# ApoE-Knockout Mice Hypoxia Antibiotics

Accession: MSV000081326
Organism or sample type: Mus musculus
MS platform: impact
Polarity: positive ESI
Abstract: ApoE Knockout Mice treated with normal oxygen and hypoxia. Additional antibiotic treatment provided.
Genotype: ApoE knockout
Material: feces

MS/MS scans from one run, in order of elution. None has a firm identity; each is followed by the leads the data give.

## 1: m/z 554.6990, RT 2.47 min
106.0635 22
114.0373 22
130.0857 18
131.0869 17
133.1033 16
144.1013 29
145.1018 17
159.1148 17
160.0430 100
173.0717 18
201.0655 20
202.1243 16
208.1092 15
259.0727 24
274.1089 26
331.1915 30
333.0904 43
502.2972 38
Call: By mass alone: 145.1018 C11H13+.

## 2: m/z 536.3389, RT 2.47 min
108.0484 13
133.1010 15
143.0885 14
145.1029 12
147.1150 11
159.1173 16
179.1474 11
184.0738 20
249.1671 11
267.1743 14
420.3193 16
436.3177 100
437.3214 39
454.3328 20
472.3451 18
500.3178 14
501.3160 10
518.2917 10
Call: Neutral losses: 2 H2O to 500.3178. By mass alone: 159.1173 C12H15+, 133.1010 C10H13+.

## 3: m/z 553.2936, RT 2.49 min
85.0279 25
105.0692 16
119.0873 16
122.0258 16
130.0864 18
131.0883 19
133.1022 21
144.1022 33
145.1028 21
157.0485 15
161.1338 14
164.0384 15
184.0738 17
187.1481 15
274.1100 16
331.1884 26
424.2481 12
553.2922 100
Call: By mass alone: 133.1022 C10H13+, 85.0279 C4H5O2+.

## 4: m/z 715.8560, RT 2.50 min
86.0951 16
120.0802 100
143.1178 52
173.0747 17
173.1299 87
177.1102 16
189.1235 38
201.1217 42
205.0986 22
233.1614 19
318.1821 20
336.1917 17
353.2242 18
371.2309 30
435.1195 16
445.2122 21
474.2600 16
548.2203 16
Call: By mass alone: 120.0802 C8H10N+.

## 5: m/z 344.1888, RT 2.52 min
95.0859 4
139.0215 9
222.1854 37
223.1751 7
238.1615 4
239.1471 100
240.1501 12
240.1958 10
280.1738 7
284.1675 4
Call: Tentative composition C17H30NO4S+. Confidence 0.57.
Peak assignments: 95.0859 C7H11+; 139.0215 C7H7OS+; 222.1854 C14H24NO+ loss of C3H6O3S; 238.1615 C14H24NS+ loss of C3H6O4; 239.1471 C14H23OS+ loss of C3H7NO3; 240.1958 C14H26NO2+ loss of C3H4O2S; 280.1738 C16H26NOS+ loss of CH2O2 + H2O; 284.1675 C15H26NO2S+ loss of C2H4O2

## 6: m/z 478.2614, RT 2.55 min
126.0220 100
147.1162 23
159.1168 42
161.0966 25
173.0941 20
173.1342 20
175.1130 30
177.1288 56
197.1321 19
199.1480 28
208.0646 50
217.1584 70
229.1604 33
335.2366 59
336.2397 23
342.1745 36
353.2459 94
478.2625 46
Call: Ion C26H40NO5S+, likely [M+H]+ of C26H39NO5S; structure open. Confidence 0.89.
Peak assignments: 126.0220 C2H8NO3S+; 147.1162 C11H15+; 159.1168 C12H15+; 161.0966 C11H13O+; 175.1130 C12H15O+; 197.1321 C15H17+; 199.1480 C15H19+; 208.0646 C7H14NO4S+; 217.1584 C15H21O+; 229.1604 C13H25OS+; 335.2366 C24H31O+ loss of C2H9NO4S; 342.1745 C17H28NO4S+ loss of C9H12O; 353.2459 C24H33O2+ loss of C2H7NO3S; 478.2625 precursor
Ranked candidates: CC(CCC(=O)NCCS(=O)(=O)O)C1CCC2C3C=CC4=CC(=O)CCC4(C)C3CCC12C as [M+H]+ (in silico): 0.17; CC(CCC(=O)NCCS(=O)(=O)O)C1CCC2C3C(O)CC4=CC(=O)CCC4(C)C3CCC12C as [M+H-H2O]+: 0.06; not listed: 0.77

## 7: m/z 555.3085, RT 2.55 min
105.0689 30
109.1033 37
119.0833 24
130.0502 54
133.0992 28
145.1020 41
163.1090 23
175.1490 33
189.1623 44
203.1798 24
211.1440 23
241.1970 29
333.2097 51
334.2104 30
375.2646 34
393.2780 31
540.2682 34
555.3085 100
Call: Tentative composition C28H47N2O7S+. A better scan would help confirm this. Confidence 0.76.
Peak assignments: 105.0689 C8H9+; 130.0502 C5H8NO3+; 145.1020 C11H13+; 175.1490 C13H19+; 203.1798 C15H23+; 211.1440 C11H19N2O2+; 241.1970 C15H29S+; 333.2097 C17H33O4S+; 375.2646 C22H35N2O3+ loss of C6H12O4S; 555.3085 precursor

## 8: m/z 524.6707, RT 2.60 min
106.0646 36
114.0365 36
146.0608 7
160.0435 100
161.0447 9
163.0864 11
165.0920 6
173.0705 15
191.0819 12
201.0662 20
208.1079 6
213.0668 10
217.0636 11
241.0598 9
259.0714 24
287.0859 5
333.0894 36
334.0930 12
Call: By mass alone: 165.0920 C10H13O2+, 106.0646 C7H8N+.

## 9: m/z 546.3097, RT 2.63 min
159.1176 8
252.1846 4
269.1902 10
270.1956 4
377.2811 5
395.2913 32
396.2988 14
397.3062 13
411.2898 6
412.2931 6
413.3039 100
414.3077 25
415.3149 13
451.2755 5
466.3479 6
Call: Composition C27H48NO8S+; not identified further. Another ion of the same compound would help confirm this. Some main peaks are unassigned, so the spectrum may be mixed.

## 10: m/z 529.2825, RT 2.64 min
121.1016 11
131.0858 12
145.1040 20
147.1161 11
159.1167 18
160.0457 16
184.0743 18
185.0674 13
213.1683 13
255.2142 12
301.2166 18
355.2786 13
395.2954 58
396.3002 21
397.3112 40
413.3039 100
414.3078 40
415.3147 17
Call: Composition C27H45O8S+; not identified further. Confidence 0.97.
Peak assignments: 121.1016 C9H13+; 131.0858 C10H11+; 145.1040 C8H17S+; 147.1161 C11H15+; 159.1167 C12H15+; 184.0743 C9H12O4+•; 213.1683 C13H25S+; 255.2142 C16H31S+; 301.2166 C20H29O2+; 395.2954 C24H43O2S+ loss of C3H2O6; 397.3112 C24H45O2S+ loss of C3O6

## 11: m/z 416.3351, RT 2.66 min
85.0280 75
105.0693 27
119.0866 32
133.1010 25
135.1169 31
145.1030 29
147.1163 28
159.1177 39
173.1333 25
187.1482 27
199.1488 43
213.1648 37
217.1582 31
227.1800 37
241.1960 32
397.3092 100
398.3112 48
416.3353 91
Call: Tentative composition C23H46NO5+. A better scan would help confirm this. Confidence 0.72.
Peak assignments: 85.0280 C4H5O2+; 105.0693 C8H9+; 119.0866 C9H11+; 133.1010 C10H13+; 135.1169 C10H15+; 147.1163 C11H15+; 159.1177 C12H15+; 173.1333 C13H17+; 187.1482 C14H19+; 199.1488 C15H19+; 213.1648 C16H21+; 217.1582 C15H21O+ loss of C8H25NO4; 227.1800 C17H23+ loss of C6H23NO5; 416.3353 precursor

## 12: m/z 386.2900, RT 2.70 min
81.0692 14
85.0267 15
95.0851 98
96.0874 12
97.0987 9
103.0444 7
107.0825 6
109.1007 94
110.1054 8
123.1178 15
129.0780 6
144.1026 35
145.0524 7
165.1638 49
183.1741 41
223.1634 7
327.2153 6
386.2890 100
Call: Ion C21H40NO5+, likely [M+H]+ of C21H39NO5; structure open. Confidence 0.82.
Peak assignments: 81.0692 C6H9+; 95.0851 C7H11+; 109.1007 C8H13+; 123.1178 C9H15+; 144.1026 C7H14NO2+; 165.1638 C12H21+; 183.1741 C12H23O+; 327.2153 C18H31O5+ loss of C3H9N; 386.2890 precursor

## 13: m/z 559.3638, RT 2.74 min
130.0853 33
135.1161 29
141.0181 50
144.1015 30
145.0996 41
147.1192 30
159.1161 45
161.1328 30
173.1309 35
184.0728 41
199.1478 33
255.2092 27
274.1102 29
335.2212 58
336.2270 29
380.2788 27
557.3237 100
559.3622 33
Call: By mass alone: 161.1328 C12H17+.

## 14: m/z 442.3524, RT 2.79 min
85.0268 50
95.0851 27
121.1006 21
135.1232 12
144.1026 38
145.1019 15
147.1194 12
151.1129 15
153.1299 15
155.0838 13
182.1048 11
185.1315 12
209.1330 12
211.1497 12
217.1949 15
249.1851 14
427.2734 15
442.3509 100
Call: Tentative composition C25H48NO5+.

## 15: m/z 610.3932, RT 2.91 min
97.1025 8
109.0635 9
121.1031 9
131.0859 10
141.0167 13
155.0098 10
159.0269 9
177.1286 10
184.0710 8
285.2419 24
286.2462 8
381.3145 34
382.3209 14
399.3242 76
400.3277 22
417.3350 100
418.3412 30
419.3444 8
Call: Tentative composition C33H56NO9+. Confidence 0.52.
Peak assignments: 131.0859 C10H11+; 177.1286 C12H17O+; 285.2419 C17H33O3+; 381.3145 C27H41O+; 382.3209 C27H42O+•; 399.3242 C27H43O2+; 417.3350 C27H45O3+ loss of C6H11NO6

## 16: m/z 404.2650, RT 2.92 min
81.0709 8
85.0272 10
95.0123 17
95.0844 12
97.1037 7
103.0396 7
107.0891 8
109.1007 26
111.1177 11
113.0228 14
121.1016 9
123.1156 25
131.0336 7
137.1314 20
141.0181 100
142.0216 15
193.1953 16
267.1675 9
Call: Ion C20H38NO7+, likely [M+NH4]+ of C20H34O7; structure open. A better scan would help confirm this. Confidence 0.71.
Peak assignments: 81.0709 C6H9+; 85.0272 C4H5O2+; 95.0123 C5H3O2+; 95.0844 C7H11+; 103.0396 C4H7O3+; 109.1007 C8H13+; 111.1177 C8H15+; 113.0228 C5H5O3+; 121.1016 C9H13+; 123.1156 C9H15+; 131.0336 C5H7O4+; 137.1314 C10H17+; 141.0181 C6H5O4+; 193.1953 C14H25+
Ranked candidates for C20H34O7 [M+NH4]+: CCCCCCCCCCCCCC(=O)OCC(O)C1OC(=O)C(O)=C1O: 0.09; CCCCCCCCCCCCCC(=O)OCC(O)C1OC(=O)C(O)C1=O: 0.04; CCCCCCCCCCCCOC1=C(O)C(C(O)COC(C)=O)OC1=O: 0.04; not listed: 0.83

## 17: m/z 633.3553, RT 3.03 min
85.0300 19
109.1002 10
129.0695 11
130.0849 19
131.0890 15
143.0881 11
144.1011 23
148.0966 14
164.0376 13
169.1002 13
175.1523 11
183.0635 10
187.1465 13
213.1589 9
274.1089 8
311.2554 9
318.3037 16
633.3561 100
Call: By mass alone: 148.0966 C6H14NO3+, 129.0695 C10H9+.

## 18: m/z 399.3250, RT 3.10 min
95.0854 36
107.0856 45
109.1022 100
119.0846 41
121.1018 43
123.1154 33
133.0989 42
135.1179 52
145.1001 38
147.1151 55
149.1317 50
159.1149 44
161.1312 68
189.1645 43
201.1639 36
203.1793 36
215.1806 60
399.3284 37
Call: Ion C27H43O2+, likely [M+H-2H2O]+ of C27H46O4; structure open. Class: Steroids and steroid derivatives. Confidence 0.71.
Peak assignments: 95.0854 C7H11+; 107.0856 C8H11+; 109.1022 C8H13+; 119.0846 C9H11+; 121.1018 C9H13+; 135.1179 C10H15+; 145.1001 C11H13+; 149.1317 C11H17+; 189.1645 C14H21+; 201.1639 C15H21+ loss of C12H22O2; 203.1793 C15H23+ loss of C12H20O2; 215.1806 C16H23+ loss of C11H20O2; 399.3284 precursor
Ranked candidates: 3beta,7beta-Dihydroxy-5beta-cholestan-26-oic acid, CC(CCCC(C)C1CCC2C3C(O)CC4CC(O)CCC4(C)C3CCC12C)C(=O)O as [M+H-2H2O]+: 0.13; 3-hydroxy-5-cholestenoic acid, CC(CCCC(C)C1CCC2C3CC=C4CC(O)CCC4(C)C3CCC12C)C(=O)O as [M+H-H2O]+: 0.13; not listed: 0.74

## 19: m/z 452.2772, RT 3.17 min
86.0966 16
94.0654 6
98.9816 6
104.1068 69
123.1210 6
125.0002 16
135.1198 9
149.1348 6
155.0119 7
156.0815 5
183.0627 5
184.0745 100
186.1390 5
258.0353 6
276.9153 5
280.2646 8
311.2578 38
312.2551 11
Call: Tentative composition C21H43NO7P+. Confidence 0.80.
Peak assignments: 86.0966 C5H12N+; 94.0654 C6H8N+; 104.1068 C5H14NO+; 125.0002 C2H6O4P+; 156.0815 C11H10N+; 280.2646 C18H34NO+ loss of C3H9O6P; 311.2578 C19H35O3+ loss of C2H8NO4P; 312.2551 C18H34NO3+ loss of C3H9O4P

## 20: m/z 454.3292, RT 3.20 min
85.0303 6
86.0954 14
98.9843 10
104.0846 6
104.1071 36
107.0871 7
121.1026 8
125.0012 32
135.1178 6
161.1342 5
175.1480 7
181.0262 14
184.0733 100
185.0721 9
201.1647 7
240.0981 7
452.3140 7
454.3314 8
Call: Probably LPC O-14:0, C22H48NO6P, as [M+H]+. Confidence 0.72.
Peak assignments: 86.0954 C5H12N+; 98.9843 H4O4P+; 104.1071 C5H14NO+; 135.1178 C10H15+; 175.1480 C13H19+; 181.0262 C5H10O5P+; 184.0733 C5H15NO4P+; 201.1647 C15H21+; 240.0981 C8H19NO5P+; 454.3314 precursor

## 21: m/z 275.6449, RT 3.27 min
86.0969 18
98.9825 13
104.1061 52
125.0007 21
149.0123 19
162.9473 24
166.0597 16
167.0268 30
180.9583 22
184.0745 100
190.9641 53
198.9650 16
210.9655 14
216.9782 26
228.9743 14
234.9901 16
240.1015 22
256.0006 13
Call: Unassigned.

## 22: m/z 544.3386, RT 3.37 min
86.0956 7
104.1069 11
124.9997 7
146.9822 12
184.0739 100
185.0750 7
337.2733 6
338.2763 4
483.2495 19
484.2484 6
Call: Probably LPC 20:4, C28H50NO7P, as [M+H]+. Confidence 0.70.
Peak assignments: 86.0956 C5H12N+; 104.1069 C5H14NO+; 124.9997 C2H6O4P+; 184.0739 C5H15NO4P+; 337.2733 C21H37O3+

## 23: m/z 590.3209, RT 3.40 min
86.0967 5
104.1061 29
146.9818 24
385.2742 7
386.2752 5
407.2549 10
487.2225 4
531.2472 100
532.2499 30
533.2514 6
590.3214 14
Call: A weak lead: LPC 22:6, C30H50NO7P, [M+Na]+. Confidence 0.61.
Peak assignments: 86.0967 C5H12N+; 104.1061 C5H14NO+; 146.9818 C2H5NaO4P+; 385.2742 C25H37O3+; 487.2225 C25H37NaO6P+ loss of C5H13NO; 531.2472 C27H41NaO7P+ loss of C3H9N; 590.3214 precursor

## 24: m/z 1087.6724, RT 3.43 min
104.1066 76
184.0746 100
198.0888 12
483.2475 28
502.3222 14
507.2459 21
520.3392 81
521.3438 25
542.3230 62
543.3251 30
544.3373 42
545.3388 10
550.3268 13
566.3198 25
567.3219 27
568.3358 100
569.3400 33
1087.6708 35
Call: Tentative composition C56H101N2O14P2+. Another ion of the same compound would help confirm this. Some main peaks are unassigned, so the spectrum may be mixed.

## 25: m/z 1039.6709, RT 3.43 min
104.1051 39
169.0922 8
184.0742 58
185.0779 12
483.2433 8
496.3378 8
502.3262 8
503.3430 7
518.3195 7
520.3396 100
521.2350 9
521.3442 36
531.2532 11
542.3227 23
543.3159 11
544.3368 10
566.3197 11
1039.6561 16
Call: Tentative composition C52H101N2O14P2+. Some main peaks are unassigned, so the spectrum may be mixed.
